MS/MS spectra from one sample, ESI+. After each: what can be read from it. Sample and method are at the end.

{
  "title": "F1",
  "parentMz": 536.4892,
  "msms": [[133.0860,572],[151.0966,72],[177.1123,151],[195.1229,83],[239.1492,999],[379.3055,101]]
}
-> Fragments with one fitting formula: 151.0966 C6H15O4+, 133.0860 C6H13O3+. Commonly read as 133.0860 (polyethylene glycol unit), though other structures fit. tR 14.2 min.

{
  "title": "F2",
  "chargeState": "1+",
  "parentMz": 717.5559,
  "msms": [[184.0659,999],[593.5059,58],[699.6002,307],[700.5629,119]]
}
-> Tentative composition C39H78N2O7P+. This scan alone may not settle the call. tR 15.6 min.

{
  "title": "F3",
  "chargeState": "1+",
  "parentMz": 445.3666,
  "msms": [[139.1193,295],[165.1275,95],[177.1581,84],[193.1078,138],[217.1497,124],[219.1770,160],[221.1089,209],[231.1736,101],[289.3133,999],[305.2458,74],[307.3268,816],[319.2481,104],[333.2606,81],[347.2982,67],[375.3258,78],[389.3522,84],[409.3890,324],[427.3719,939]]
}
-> Tentative composition C29H49O3+. This scan alone may not settle the call. Some main peaks are unassigned, so the spectrum may be mixed. tR 19.6 min.

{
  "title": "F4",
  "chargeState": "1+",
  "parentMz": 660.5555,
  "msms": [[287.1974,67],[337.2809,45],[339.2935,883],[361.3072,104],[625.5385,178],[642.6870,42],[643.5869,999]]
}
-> Tentative composition C41H74NO5+. tR 22.3 min.

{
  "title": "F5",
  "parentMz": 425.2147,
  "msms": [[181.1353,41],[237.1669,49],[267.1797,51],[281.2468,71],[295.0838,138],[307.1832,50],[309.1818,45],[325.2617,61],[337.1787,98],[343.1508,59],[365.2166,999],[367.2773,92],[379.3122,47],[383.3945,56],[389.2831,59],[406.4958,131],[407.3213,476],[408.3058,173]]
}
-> Tentative composition C20H34NaO8+. Confidence 0.66. tR 34.0 min.
Annotated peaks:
- 365.2166 = C17H33O8+ loss of C3HNa
- 267.1797 = C12H27O6+ loss of C8H7NaO2

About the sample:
Acquired on: LTQ Velos ETD
Study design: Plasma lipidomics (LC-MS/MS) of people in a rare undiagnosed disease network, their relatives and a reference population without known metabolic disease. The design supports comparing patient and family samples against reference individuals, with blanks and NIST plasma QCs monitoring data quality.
Method: LC-MS/MS lipidomics positive mode
Run type: pooled QC
Project: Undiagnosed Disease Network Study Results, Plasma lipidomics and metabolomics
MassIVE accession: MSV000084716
